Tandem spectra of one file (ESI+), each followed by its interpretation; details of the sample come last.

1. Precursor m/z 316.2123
84.0814 4 C5H10N+
85.0654 5 C5H9O+
86.0970 4 C5H12N+
99.0444 4 C5H7O2+
102.0917 5 C5H12NO+
115.0392 5 C5H7O3+
116.0708 3
123.1170 4 C9H15+
144.0655 3
159.0651 21 C7H11O4+
160.0689 2
176.0916 24 C7H14NO4+
177.0954 2
184.1694 2
216.1230 92 C10H18NO4+
217.1263 13
260.1487 2
316.2116 100 C16H30NO5+ precursor
[M+H]+ of C16H29NO5; best candidate, uncertain: COC(=O)CCC(=O)OCCN1C(C)(C)CC(O)CC1(C)C. Elutes at 1.5 min.
Structure candidates for C16H29NO5 [M+H]+, most likely first: COC(=O)CCC(=O)OCCN1C(C)(C)CC(O)CC1(C)C: 0.65 | C=C(CC(=O)OC)OOCCN1C(C)(C)CC(O)CC1(C)C: 0.06 | COC(=O)CCC(=O)OCCN1C(C)(C)CCC(O)C1(C)C: 0.03 | not listed: 0.26

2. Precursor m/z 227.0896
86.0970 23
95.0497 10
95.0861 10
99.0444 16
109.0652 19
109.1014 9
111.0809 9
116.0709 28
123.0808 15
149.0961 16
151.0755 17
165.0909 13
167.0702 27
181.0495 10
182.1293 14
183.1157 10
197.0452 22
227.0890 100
Fragments with one fitting formula: 116.0709 C5H10NO2+, 111.0809 C7H11O+, 99.0444 C5H7O2+, 95.0861 C7H11+. Elutes at 1.5 min.

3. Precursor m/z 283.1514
89.0602 19 C4H9O2+
90.0646 1
95.0506 1
99.0445 2 C5H7O2+
133.0859 9 C6H13O3+
177.1122 2 C8H17O4+
195.1257 1
202.1074 3
225.1100 3 C10H18NaO4+ (C3H6O lost)
239.0591 1
239.1490 1
243.0584 1
253.0894 1
257.0691 2
265.1133 1
265.1410 9 C13H22NaO4+ (H2O lost)
266.1488 2
283.1512 100 C13H24NaO5+ precursor
Ion formula probably C13H24NaO5+. This scan alone may not settle the call. Elutes at 1.5 min.

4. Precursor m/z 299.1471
86.0971 8
89.0603 100 C4H9O2+
99.0445 4
110.0717 5
116.0709 12
133.0860 63 C6H13O3+
140.1433 7
141.1022 4
157.1331 5
169.0976 4
177.1122 19 C8H17O4+
197.1287 4
239.1251 8 C11H20NaO4+ (C2H4O2 lost)
251.1254 9 C12H20NaO4+ (CH4O2 lost)
281.1340 11
283.1749 60
284.1793 4
299.1462 94 C13H24NaO6+ precursor
Likely formula C13H24O6 ([M+Na]+, ion C13H24NaO6+). This scan alone may not settle the call. Elutes at 1.5 min.

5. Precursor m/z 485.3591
81.0705 2
84.0813 5 C5H10N+ tetrahydropyridinium (piperidine type)
102.0917 100 C5H12NO+
103.0950 6
123.1170 9 C9H15+
128.1071 5 C7H14NO+
184.1695 5 C11H22NO+
302.1959 13 C15H28NO5+
303.1996 2
485.3583 66 C26H49N2O6+ precursor
Likely CC1(C)CC(OC(=O)CCC(=O)OC2CC(C)(C)N(CCO)C(C)(C)C2)CC(C)(C)N1CCO (C26H48N2O6, [M+H]+). Likely class: Piperidines. Elutes at 1.5 min.
Structure candidates for C26H48N2O6 [M+H]+, most likely first: CC1(C)CC(OC(=O)CCC(=O)OC2CC(C)(C)N(CCO)C(C)(C)C2)CC(C)(C)N1CCO: 0.72 | CCON1C(C)(C)CC(OC(=O)CCC(=O)OC2CC(C)(C)N(OCC)C(C)(C)C2)CC1(C)C: 0.04 | not listed: 0.24

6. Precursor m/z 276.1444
85.0402 6
86.0978 4
88.0399 6 C3H6NO2+
107.0495 5 C7H7O+
109.0663 3
111.0821 5
116.0345 100 C4H6NO3+
117.0383 5
120.0812 4 C8H10N+
129.0714 4
132.0656 4 C5H10NO3+
135.0440 16 C8H7O2+
142.0777 15 C11H10+•
162.0396 59 C5H8NO5+
163.0439 5
230.1391 7 C11H20NO4+ (CH2O2 lost)
232.1006 4
276.1464 7 C12H22NO6+ precursor
Ion formula probably C12H22NO6+. Elutes at 1.6 min.

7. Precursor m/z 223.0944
95.0496 1 C6H7O+
95.0861 1 C7H11+
99.0445 2 C5H7O2+
105.0703 1 C8H9+
107.0859 1 C8H11+
109.0651 1 C7H9O+
111.0807 1 C7H11O+
119.0857 1 C9H11+
121.0650 1 C8H9O+
121.1014 1
123.0807 2
149.0960 2 C10H13O+ (H3NaO3 lost)
165.0929 1
177.0935 1
205.0870 2
207.1030 2
207.1379 2
223.0941 100 C10H16NaO4+ precursor
Likely formula C10H16O4 ([M+Na]+, ion C10H16NaO4+). Elutes at 1.6 min.

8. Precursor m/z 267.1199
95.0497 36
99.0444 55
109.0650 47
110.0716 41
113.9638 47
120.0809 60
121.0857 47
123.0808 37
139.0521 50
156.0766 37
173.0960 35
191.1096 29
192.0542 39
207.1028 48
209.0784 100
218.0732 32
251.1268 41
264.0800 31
Fragments with one fitting formula: 156.0766 C6H10N3O2+, 120.0809 C8H10N+, 109.0650 C7H9O+, 99.0444 C5H7O2+, 95.0497 C6H7O+. Possible markers: 120.0809 (phenylalanine immonium). Elutes at 1.6 min.

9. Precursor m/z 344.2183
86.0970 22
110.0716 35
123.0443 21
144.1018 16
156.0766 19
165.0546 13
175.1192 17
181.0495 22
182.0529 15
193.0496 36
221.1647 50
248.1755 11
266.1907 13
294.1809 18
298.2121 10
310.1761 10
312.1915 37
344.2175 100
Precursor loses CH4O to 312.1915, CH2O2 to 298.2121. Fragments with one fitting formula: 156.0766 C6H10N3O2+, 123.0443 C7H7O2+, 86.0970 C5H12N+. Possible markers: 86.0970 (leucine or isoleucine immonium). Elutes at 1.6 min.

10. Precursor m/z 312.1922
95.0608 6 C5H7N2+
110.0716 19 C5H8N3+
133.0762 3 C8H9N2+
151.0390 19 C8H7O3+
156.0767 9 C6H10N3O2+
181.0836 3
191.1540 7 C12H19N2+
221.1647 32 C13H21N2O+ (C2H5NO3 lost)
222.1681 6
230.1643 3 C14H20N3+ (CH6O4 lost)
248.1754 15 C14H22N3O+ (CH2O2 + H2O lost)
251.1775 3
266.1861 35 C14H24N3O2+ (CH2O2 lost)
267.1919 6
268.2030 3 C14H26N3O2+ (CO2 lost)
282.1815 3 C14H24N3O3+ (CH2O lost)
294.1809 9 C15H24N3O3+ (H2O lost)
312.1915 100 C15H26N3O4+ precursor
Likely formula C15H25N3O4 ([M+H]+, ion C15H26N3O4+). Likely class: Carboxylic acids and derivatives. Elutes at 1.6 min.

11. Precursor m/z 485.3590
81.0705 3
84.0814 6 C5H10N+ tetrahydropyridinium (piperidine type)
86.0970 1
102.0918 100 C5H12NO+
103.0951 6
123.0446 1
123.1171 9 C9H15+
124.1205 1
128.1071 6 C7H14NO+
137.0600 1
139.0391 1
140.0685 2
184.1695 6 C11H22NO+
285.1667 2
302.1961 13 C15H28NO5+
303.1985 4
485.3584 74 C26H49N2O6+ precursor
Likely CC1(C)CC(OC(=O)CCC(=O)OC2CC(C)(C)N(CCO)C(C)(C)C2)CC(C)(C)N1CCO (C26H48N2O6, [M+H]+). Likely class: Piperidines. Elutes at 1.6 min.
Structure candidates for C26H48N2O6 [M+H]+, most likely first: CC1(C)CC(OC(=O)CCC(=O)OC2CC(C)(C)N(CCO)C(C)(C)C2)CC(C)(C)N1CCO: 0.72 | CCON1C(C)(C)CC(OC(=O)CCC(=O)OC2CC(C)(C)N(OCC)C(C)(C)C2)CC1(C)C: 0.04 | not listed: 0.24

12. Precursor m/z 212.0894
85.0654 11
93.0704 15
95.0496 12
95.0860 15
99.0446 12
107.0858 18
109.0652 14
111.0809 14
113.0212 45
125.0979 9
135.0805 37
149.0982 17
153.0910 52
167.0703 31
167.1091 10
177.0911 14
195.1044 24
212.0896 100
Ion formula probably C8H15NNaO4+. Elutes at 1.6 min.

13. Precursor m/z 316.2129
81.0705 5 C6H9+
84.0814 4 C5H10N+
85.0402 8
102.0918 100 C5H12NO+
103.0950 7
115.0392 4 C5H7O3+
116.0709 16 C5H10NO2+
123.1170 22 C9H15+
128.1071 4 C7H14NO+
137.0709 5
158.1176 5 C8H16NO2+
159.0765 5
171.1491 5
173.1284 5
182.0925 7
200.1029 35
216.1230 4 C10H18NO4+
316.2117 52 C16H30NO5+ precursor
Likely formula C16H29NO5 ([M+H]+, ion C16H30NO5+). Elutes at 1.6 min.
Structure candidates for C16H29NO5 [M+H]+, most likely first: COC(=O)CCC(=O)OCCN1C(C)(C)CC(O)CC1(C)C: 0.13 | not listed: 0.87

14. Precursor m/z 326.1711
86.0969 2
89.0603 2
95.0608 4
99.0809 2
110.0715 11 C5H8N3+
116.0708 2
133.0862 1
156.0768 4 C6H10N3O2+
236.1762 2
253.1545 4 C13H21N2O3+ (C2H3NO2 lost)
262.1548 7 C14H20N3O2+ (CH2O2 + H2O lost)
265.1555 6 C14H21N2O3+ (CH3NO2 lost)
280.1654 100 C14H22N3O3+ (CH2O2 lost)
281.1701 17
282.1817 3
307.1516 2
309.1712 2
326.1703 90 C15H24N3O5+ precursor
Likely formula C15H23N3O5 ([M+H]+, ion C15H24N3O5+). Likely class: Carboxylic acids and derivatives. Elutes at 1.7 min.
Structure candidates for C15H23N3O5 [M+H]+, most likely first: O=C(O)CCCCCCCC(=O)NC(Cc1cnc[nH]1)C(=O)O (in silico): 0.20 | not listed: 0.80

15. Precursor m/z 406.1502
86.0978 3
87.0446 8 C4H7O2+
104.0710 29 C4H10NO2+
123.0443 14 C7H7O2+
137.0616 4
139.0391 11 C7H7O3+
147.0440 5 C9H7O2+
151.0389 52 C8H7O3+
152.0424 4
153.0566 3
163.0390 5 C9H7O3+
165.0569 7
181.0523 6
193.0527 6
303.0382 3
303.0862 100 C16H15O6+
304.0895 22
347.1676 22
Likely formula C20H23NO8 ([M+H]+, ion C20H24NO8+). Elutes at 1.7 min.
Structure candidates for C20H23NO8 [M+H]+, most likely first: O=C(O)CCCNCc1c(O)cc(O)c2c1OC(c1ccc(O)c(O)c1)C(O)C2 (in silico): 0.14 | not listed: 0.86

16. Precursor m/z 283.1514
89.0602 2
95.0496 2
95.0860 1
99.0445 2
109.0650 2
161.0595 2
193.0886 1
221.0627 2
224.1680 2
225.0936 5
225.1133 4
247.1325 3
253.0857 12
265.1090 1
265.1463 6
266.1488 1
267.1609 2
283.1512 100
Ion formula probably C13H24NaO5+. This scan alone may not settle the call. Elutes at 1.7 min.

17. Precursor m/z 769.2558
123.0443 52 C7H7O2+
124.0476 3
139.0390 100 C7H7O3+
140.0425 8
147.0441 13 C9H7O2+
151.0390 4 C8H7O3+
153.0546 10 C8H9O3+
165.0546 23 C9H9O3+
166.0577 2
170.0579 3
185.0808 85 C9H13O4+
186.0845 8
207.0652 8 C11H11O4+
263.0912 3
273.0747 3
281.1039 3
291.0860 46 C15H15O6+
292.0893 7
Ion formula probably C35H45O19+. Elutes at 1.7 min.

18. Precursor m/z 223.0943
85.0653 5 C5H9O+
87.0446 8 C4H7O2+
93.0703 5 C7H9+
95.0497 7 C6H7O+
99.0445 11 C5H7O2+
107.0859 6 C8H11+
109.0652 4 C7H9O+
111.0808 10 C7H11O+
119.0871 4
123.0806 6
135.0806 4
136.1122 13
149.0960 8 C10H13O+ (H3NaO3 lost)
163.1114 4
165.0910 7 C10H13O2+ (H3NaO2 lost)
205.1221 4
207.1380 12
223.0941 100 C10H16NaO4+ precursor
Ion formula probably C10H16NaO4+. Elutes at 1.8 min.

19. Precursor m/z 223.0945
95.0496 29 C6H7O+
99.0445 24 C5H7O2+
107.0860 9 C8H11+
109.0652 12 C7H9O+
111.0808 9 C7H11O+
119.0858 11 C9H11+
121.1014 10
123.0807 18
136.1123 11
137.0963 9 C9H13O+ (CH3NaO3 lost)
147.0806 9 C10H11O+ (H5NaO3 lost)
149.0982 13
163.1119 10
165.0933 21
205.0840 12 C10H14NaO3+ (H2O lost)
205.1223 11
207.1380 15
223.0943 100 C10H16NaO4+ precursor
Likely formula C10H16O4 ([M+Na]+, ion C10H16NaO4+). This scan alone may not settle the call. Elutes at 1.9 min.

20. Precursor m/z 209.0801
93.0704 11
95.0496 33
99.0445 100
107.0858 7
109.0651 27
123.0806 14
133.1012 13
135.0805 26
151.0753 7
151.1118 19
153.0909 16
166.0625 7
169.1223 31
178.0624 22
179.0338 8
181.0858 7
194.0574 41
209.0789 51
Tentative formulas, best first: C11H13O4+, score 0.52. If C11H13O4+: fragments: 181.0858 C10H13O3+, 179.0338 C9H7O4+, 153.0909 C9H13O2+, 151.0753 C9H11O2+, 109.0651 C7H9O+, 107.0858 C8H11+, 99.0445 C5H7O2+, 95.0496 C6H7O+, 93.0704 C7H9+. Elutes at 1.9 min.

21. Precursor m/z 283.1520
93.0704 3 C7H9+
95.0496 5 C6H7O+
95.0860 2 C7H11+
99.0445 9 C5H7O2+
107.0858 2 C8H11+
109.0651 3 C7H9O+
111.0808 3 C7H11O+
123.0807 3
165.0908 2 C10H13O2+
167.1066 2 C10H15O2+
189.0911 2
205.1227 2 C13H17O2+ (H7NaO3 lost)
207.1014 2
225.1098 3 C10H18NaO4+ (C3H6O lost)
247.1330 4
265.1415 21 C13H22NaO4+ (H2O lost)
266.1450 4
283.1513 100 C13H24NaO5+ precursor
Likely formula C13H24O5 ([M+Na]+, ion C13H24NaO5+). This scan alone may not settle the call. Elutes at 1.9 min.

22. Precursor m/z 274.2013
86.0970 10
95.0496 48 C6H7O+
99.0445 39 C5H7O2+
109.0651 20 C7H9O+
116.0345 13
135.0807 12
151.1117 18
153.0910 100
154.0946 13
169.1222 25 C10H17O2+
184.0491 15
193.0516 19
210.1519 10
211.1329 93 C12H19O3+ (C2H9NO lost)
212.1367 15
228.1594 18 C12H22NO3+ (C2H6O lost)
229.1465 12
274.2046 20 C14H28NO4+ precursor
Likely formula C14H24O4 ([M+NH4]+, ion C14H28NO4+). Elutes at 1.9 min.

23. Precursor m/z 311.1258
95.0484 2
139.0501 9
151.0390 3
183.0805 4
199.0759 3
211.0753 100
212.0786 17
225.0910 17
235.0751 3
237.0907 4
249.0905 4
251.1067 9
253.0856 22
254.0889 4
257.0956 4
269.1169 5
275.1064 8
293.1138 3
Fragments with one fitting formula: 139.0501 C6H7N2O2+. Tentative formulas, best first: C11H23N2O6S+, score 0.21. Elutes at 1.9 min.

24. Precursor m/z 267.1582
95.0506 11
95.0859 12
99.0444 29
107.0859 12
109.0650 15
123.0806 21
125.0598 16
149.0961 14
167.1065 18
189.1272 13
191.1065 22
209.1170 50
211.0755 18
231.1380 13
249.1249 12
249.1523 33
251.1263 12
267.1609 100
Precursor loses 2 H2O to 231.1380. Fragments with one fitting formula: 125.0598 C7H9O2+, 109.0650 C7H9O+, 107.0859 C8H11+, 99.0444 C5H7O2+, 95.0859 C7H11+. Elutes at 2.0 min.

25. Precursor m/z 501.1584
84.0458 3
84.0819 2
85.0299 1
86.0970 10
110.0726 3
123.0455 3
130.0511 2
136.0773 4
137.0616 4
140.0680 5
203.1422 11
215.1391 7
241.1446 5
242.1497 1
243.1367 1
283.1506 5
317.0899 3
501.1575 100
Fragments with one fitting formula: 86.0970 C5H12N+. Elutes at 2.0 min.

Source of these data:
Listed for the study as a whole: Homo sapiens, environmental samples
Mass spectrometer: Orbitrap (Q-Exactive)
Preparation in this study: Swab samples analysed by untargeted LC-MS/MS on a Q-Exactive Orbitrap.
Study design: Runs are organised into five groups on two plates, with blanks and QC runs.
Material: swab
Repository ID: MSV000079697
